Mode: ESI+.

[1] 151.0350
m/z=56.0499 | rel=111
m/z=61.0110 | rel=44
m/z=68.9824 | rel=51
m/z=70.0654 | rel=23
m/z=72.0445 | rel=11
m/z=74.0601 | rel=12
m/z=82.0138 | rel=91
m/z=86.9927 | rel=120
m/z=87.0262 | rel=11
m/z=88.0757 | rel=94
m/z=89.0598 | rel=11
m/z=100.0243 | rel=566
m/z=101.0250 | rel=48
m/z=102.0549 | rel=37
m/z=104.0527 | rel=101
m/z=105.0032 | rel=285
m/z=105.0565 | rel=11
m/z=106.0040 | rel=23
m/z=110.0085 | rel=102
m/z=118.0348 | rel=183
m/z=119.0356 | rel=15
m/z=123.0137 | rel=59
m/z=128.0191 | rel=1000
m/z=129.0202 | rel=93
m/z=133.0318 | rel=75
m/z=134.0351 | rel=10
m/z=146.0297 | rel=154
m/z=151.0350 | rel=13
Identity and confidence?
Probably not a sample metabolite as such: magnesium adduct ion, MgC5H7N2O2+. Estimated probability 0.79. Eluted at 15 s.

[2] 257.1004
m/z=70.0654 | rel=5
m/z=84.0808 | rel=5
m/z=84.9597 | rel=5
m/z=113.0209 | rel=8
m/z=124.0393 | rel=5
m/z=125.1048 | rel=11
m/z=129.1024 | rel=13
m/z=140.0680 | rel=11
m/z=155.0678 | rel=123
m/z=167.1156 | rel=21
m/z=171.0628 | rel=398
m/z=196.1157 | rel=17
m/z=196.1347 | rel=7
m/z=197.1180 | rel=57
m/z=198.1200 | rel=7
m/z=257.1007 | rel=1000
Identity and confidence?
Composition C11H14N4NaO2+; not identified further. Another ion of the same compound would help confirm this. Eluted at 17 s.

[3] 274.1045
m/z=159.0278 | rel=13
m/z=171.0417 | rel=43 | ann=C9H8NaO2+
m/z=187.0366 | rel=1000 | ann=C9H8NaO3+ (loss of C4H9NO)
m/z=188.0400 | rel=31
m/z=215.0314 | rel=64 | ann=C10H8NaO4+ (loss of C3H9N)
m/z=217.1057 | rel=26
m/z=274.1048 | rel=652 | ann=C13H17NNaO4+ (precursor)
What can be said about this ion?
Best ion formula, uncertain: C13H17NNaO4+. Estimated probability 0.52. Eluted at 17 s.

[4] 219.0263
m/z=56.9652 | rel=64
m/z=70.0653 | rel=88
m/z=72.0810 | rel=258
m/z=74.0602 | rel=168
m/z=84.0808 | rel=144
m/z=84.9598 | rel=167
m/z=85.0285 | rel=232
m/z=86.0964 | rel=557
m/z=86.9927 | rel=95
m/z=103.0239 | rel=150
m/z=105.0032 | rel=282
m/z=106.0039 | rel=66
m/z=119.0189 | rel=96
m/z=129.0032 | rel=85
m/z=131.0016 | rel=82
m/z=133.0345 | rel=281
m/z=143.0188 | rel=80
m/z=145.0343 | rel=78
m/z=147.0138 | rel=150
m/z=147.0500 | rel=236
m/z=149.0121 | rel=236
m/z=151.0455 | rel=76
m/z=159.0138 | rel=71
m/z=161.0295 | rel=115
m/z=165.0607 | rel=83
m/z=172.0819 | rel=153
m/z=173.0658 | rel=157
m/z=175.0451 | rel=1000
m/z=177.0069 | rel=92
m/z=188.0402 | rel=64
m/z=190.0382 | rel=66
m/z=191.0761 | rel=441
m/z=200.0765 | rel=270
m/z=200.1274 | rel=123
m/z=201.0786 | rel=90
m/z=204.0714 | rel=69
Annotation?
By mass alone: 85.0285 C4H5O2+, 74.0602 C3H8NO+, 70.0653 C4H8N+. No formula scored well. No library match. Eluted at 18 s.

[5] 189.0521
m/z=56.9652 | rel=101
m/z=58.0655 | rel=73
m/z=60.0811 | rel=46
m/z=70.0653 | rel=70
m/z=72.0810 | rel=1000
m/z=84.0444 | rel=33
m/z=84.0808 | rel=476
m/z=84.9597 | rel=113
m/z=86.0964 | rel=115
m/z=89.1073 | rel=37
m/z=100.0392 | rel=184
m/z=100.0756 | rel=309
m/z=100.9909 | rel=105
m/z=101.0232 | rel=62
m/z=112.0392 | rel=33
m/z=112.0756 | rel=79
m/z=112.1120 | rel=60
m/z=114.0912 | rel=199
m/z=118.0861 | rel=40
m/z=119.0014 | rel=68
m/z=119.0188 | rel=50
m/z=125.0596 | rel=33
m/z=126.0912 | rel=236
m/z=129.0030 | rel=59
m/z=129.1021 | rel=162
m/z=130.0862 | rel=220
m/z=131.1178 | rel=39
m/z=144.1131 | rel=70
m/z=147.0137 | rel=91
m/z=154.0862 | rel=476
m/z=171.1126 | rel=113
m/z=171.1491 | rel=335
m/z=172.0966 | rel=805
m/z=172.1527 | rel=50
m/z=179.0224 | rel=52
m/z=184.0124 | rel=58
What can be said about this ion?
By mass alone: 112.0756 C6H10NO+, 101.0232 C4H5O3+, 100.0756 C5H10NO+, 100.0392 C4H6NO2+, 84.0808 C5H10N+, 72.0810 C4H10N+, 70.0653 C4H8N+, 58.0655 C3H8N+. Often a marker: 84.0808 (lysine or pipecolate immonium); isomers are possible. No formula scored well. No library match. Eluted at 18 s.

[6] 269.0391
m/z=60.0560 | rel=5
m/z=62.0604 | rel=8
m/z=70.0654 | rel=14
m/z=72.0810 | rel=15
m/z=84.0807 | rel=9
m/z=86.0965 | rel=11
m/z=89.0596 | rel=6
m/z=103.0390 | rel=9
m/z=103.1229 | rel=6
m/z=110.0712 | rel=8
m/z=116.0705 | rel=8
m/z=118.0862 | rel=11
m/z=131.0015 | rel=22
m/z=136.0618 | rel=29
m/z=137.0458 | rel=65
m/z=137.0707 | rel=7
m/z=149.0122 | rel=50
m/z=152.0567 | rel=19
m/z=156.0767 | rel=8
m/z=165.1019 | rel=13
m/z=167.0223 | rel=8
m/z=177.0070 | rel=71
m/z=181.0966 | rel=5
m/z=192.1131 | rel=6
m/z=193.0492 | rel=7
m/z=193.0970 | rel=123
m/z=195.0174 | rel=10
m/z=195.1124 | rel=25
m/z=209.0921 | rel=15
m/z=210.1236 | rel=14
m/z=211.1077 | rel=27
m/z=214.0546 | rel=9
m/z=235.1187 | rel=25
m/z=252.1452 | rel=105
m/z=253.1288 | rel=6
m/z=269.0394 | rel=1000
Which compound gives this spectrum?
By mass alone: 137.0458 C5H5N4O+, 103.0390 C4H7O3+, 62.0604 C2H8NO+. No formula scored well. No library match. Eluted at 16 s.

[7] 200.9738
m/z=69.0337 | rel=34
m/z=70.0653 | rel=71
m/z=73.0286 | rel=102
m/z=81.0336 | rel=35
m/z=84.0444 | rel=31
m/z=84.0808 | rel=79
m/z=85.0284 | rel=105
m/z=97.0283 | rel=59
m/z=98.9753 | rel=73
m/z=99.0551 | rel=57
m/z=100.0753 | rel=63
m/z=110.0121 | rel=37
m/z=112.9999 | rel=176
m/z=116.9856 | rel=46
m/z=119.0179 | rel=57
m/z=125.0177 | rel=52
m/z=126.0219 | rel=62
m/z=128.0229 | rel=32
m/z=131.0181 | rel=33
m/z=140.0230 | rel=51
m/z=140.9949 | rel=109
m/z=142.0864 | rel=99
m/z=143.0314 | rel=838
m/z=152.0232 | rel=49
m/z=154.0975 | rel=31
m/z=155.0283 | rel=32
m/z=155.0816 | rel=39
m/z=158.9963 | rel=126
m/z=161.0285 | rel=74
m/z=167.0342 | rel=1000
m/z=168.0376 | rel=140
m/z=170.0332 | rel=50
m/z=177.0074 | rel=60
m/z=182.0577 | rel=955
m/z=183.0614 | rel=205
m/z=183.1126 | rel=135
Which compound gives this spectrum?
No formula scored well. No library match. Eluted at 15 s.

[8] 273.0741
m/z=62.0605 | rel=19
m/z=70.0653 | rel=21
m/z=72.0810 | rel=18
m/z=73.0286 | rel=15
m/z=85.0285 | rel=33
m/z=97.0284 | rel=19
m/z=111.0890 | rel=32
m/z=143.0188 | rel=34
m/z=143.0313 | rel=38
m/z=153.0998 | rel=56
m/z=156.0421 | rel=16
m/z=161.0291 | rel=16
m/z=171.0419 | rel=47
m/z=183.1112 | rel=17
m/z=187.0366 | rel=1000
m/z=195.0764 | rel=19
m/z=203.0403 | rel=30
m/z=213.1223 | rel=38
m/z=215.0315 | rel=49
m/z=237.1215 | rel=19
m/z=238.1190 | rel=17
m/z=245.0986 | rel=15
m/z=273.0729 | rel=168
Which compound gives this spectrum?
Composition C11H14KN4O2+; not identified further. Another ion of the same compound would help confirm this. Eluted at 18 s.

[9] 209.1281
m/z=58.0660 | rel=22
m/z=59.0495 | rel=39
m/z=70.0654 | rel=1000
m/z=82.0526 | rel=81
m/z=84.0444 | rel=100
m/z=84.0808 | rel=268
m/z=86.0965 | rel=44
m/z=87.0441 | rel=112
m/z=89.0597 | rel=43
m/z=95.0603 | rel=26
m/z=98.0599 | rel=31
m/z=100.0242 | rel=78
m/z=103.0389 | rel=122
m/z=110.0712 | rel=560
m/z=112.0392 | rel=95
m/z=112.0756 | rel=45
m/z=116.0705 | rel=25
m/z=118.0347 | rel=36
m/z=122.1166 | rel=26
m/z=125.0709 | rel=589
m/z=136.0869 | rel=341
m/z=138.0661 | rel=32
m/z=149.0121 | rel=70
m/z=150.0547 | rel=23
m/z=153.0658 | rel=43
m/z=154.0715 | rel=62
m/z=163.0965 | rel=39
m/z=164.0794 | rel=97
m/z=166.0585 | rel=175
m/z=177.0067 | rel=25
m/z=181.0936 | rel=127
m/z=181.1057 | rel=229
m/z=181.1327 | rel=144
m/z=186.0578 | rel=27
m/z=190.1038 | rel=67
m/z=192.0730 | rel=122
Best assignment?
Precursor loses CO to 181.1327. By mass alone: 136.0869 C7H10N3+, 125.0709 C6H9N2O+, 112.0392 C5H6NO2+, 87.0441 C4H7O2+, 84.0808 C5H10N+, 84.0444 C4H6NO+, 70.0654 C4H8N+. Often a marker: 84.0808 (lysine or pipecolate immonium), 70.0654 (proline immonium); isomers are possible. No formula scored well. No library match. Eluted at 19 s.

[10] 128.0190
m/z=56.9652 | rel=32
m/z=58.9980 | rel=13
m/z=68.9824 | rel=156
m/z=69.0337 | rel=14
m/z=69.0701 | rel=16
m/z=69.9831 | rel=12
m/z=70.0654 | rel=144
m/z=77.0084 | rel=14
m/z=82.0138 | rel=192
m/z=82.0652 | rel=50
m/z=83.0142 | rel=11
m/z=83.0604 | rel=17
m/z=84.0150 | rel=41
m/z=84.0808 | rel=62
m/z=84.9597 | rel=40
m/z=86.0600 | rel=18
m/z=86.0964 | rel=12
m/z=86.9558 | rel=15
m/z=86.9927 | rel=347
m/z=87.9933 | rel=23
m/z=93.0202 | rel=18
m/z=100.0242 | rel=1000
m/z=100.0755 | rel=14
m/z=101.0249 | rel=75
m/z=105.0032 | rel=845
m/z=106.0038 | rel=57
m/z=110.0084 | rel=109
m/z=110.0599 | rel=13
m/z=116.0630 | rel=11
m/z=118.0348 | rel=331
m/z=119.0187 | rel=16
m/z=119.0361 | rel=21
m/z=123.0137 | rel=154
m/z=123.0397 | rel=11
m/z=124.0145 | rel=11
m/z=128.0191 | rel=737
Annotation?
Probably not a sample metabolite as such: magnesium adduct ion, MgC3H6NO3+. Estimated probability 0.73. Eluted at 18 s.

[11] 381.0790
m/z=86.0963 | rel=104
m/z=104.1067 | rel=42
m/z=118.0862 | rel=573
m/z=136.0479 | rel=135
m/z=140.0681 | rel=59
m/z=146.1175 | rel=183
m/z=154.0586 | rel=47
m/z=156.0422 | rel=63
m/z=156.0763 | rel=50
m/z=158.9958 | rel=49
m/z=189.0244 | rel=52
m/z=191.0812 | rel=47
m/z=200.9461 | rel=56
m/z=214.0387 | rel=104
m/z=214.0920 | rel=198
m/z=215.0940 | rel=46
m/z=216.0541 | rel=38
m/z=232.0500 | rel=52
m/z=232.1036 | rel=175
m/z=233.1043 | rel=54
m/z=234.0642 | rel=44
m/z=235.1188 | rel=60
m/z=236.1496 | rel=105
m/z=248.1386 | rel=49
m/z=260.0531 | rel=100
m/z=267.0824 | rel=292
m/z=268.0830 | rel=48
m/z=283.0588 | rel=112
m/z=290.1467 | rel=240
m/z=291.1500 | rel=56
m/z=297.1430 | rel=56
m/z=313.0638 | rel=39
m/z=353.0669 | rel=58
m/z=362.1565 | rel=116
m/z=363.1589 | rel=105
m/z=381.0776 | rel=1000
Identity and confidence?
By mass alone: 156.0763 C6H10N3O2+, 146.1175 C7H16NO2+, 118.0862 C5H12NO2+, 104.1067 C5H14NO+, 86.0963 C5H12N+. Often a marker: 86.0963 (leucine or isoleucine immonium); isomers are possible. No formula scored well. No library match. Eluted at 17 s.

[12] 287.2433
m/z=72.0445 | rel=16
m/z=72.0810 | rel=17
m/z=99.0916 | rel=13
m/z=100.0756 | rel=1000 | ann=C5H10NO+ (piece *CCCNC(C)=O)
m/z=101.0788 | rel=25
m/z=112.1120 | rel=12
m/z=126.0548 | rel=31
m/z=171.1491 | rel=855 | ann=C9H19N2O+ (piece *CCCCNCCCNC(C)=O)
m/z=172.1526 | rel=46
m/z=269.2330 | rel=40
m/z=287.2434 | rel=166 | ann=C14H31N4O2+ (precursor)
What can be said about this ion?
Likely N1,N12-Diacetylspermine, CC(=O)NCCCNCCCCNCCCNC(C)=O (C14H30N4O2, [M+H]+). Likely class: Carboximidic acids and derivatives. Estimated probability 0.73. Eluted at 20 s.
Structure candidates for C14H30N4O2 [M+H]+, most likely first: N1,N12-Diacetylspermine, CC(=O)NCCCNCCCCNCCCNC(C)=O 73%; other 27%

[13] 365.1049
m/z=70.0654 | rel=16
m/z=85.0283 | rel=7
m/z=86.0965 | rel=13
m/z=116.0704 | rel=15
m/z=124.0371 | rel=19
m/z=132.0766 | rel=24
m/z=139.0501 | rel=36
m/z=140.0681 | rel=106
m/z=143.0314 | rel=203 | ann=C4H8NaO4+
m/z=144.0348 | rel=17
m/z=149.0120 | rel=9
m/z=185.0420 | rel=8
m/z=189.0245 | rel=17 | ann=C3H9O9+
m/z=198.0611 | rel=27
m/z=199.0625 | rel=8
m/z=200.0766 | rel=21
m/z=203.0525 | rel=211 | ann=C6H12NaO6+
m/z=204.0176 | rel=7
m/z=216.0720 | rel=19
m/z=217.0731 | rel=7
m/z=218.0869 | rel=11
m/z=236.1489 | rel=25
m/z=244.0792 | rel=70
m/z=245.0473 | rel=11
m/z=245.0824 | rel=13
m/z=249.0463 | rel=11
m/z=249.0848 | rel=17
m/z=252.0813 | rel=7
m/z=267.0820 | rel=17
m/z=270.0922 | rel=11
m/z=281.1121 | rel=7
m/z=281.1487 | rel=8
m/z=329.1357 | rel=12
m/z=346.1267 | rel=11
m/z=348.1396 | rel=20
m/z=365.1055 | rel=1000 | ann=C12H22NaO11+ (precursor)
Identity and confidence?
Best ion formula, uncertain: C12H22NaO11+. This scan alone may not settle the call. Estimated probability 0.84. Eluted at 18 s.

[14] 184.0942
m/z=58.0655 | rel=78 | ann=C3H8N+
m/z=70.0654 | rel=372 | ann=C4H8N+
m/z=73.0286 | rel=14
m/z=81.0310 | rel=24
m/z=84.9597 | rel=12
m/z=85.0284 | rel=10
m/z=95.0602 | rel=43
m/z=97.0259 | rel=429 | ann=C3H6NaO2+ (loss of C4H9NO)
m/z=119.0188 | rel=14
m/z=123.0917 | rel=14
m/z=124.0472 | rel=12
m/z=125.0209 | rel=1000 | ann=C4H6NaO3+ (loss of C3H9N)
m/z=125.0708 | rel=10
m/z=126.0244 | rel=22
m/z=128.0554 | rel=11
m/z=136.0750 | rel=11
m/z=137.0791 | rel=30
m/z=138.1024 | rel=254
m/z=139.1061 | rel=10
m/z=143.0189 | rel=19
m/z=143.0312 | rel=13
m/z=144.1020 | rel=37
m/z=151.0603 | rel=656
m/z=152.0639 | rel=27
m/z=156.0501 | rel=62
m/z=161.0291 | rel=24
m/z=165.1024 | rel=10
m/z=166.0591 | rel=16
m/z=166.0839 | rel=565 | ann=C7H13NNaO2+ (loss of H2O)
m/z=167.0880 | rel=23
m/z=172.0454 | rel=39
m/z=174.0611 | rel=106
m/z=175.0622 | rel=11
m/z=184.0943 | rel=756 | ann=C7H15NNaO3+ (precursor)
Which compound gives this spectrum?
Likely formula C7H15NO3 ([M+Na]+, ion C7H15NNaO3+). Likely class: Carboxylic acids and derivatives. This scan alone may not settle the call. Estimated probability 0.78. Eluted at 16 s.

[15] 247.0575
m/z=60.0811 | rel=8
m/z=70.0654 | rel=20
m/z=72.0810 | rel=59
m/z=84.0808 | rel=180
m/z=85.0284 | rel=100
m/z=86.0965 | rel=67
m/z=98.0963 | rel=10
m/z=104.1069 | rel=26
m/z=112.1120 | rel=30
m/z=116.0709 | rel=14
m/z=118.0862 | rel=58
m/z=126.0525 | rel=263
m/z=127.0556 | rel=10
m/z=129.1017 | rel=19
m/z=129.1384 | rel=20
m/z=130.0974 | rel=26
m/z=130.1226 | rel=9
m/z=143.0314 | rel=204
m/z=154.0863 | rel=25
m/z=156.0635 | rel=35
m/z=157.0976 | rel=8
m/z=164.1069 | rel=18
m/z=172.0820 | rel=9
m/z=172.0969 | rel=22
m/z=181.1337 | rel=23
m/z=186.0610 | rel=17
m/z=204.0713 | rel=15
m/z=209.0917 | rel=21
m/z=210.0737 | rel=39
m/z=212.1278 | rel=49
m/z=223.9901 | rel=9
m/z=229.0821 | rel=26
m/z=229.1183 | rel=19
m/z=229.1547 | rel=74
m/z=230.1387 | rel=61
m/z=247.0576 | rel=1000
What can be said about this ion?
By mass alone: 130.0974 C5H12N3O+, 118.0862 C5H12NO2+, 116.0709 C5H10NO2+, 86.0965 C5H12N+, 85.0284 C4H5O2+, 84.0808 C5H10N+, 72.0810 C4H10N+, 70.0654 C4H8N+. Often a marker: 86.0965 (leucine or isoleucine immonium), 85.0284 (the acylcarnitine marker), 84.0808 (lysine or pipecolate immonium); isomers are possible. No formula scored well. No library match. Eluted at 16 s.

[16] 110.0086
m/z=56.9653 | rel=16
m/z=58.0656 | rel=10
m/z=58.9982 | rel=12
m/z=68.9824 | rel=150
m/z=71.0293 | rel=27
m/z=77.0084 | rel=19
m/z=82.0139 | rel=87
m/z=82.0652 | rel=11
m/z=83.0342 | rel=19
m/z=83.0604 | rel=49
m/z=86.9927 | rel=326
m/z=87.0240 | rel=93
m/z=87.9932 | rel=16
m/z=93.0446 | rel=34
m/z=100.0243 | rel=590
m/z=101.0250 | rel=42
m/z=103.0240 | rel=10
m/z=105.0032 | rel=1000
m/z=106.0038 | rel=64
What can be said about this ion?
Probably not a sample metabolite as such: magnesium adduct ion, MgC3H4NO2+. Estimated probability 0.96. Eluted at 16 s.

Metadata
Species: Homo sapiens
Acquired on: Q Exactive
Study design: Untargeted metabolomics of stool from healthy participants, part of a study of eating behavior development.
Extract: ethanol-water (9:1)
Clinical group: healthy
Material: stool
Method: C18 RP-UHPLC, Q Exactive, positive mode
Project: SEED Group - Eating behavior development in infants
Tags: Metabolomics
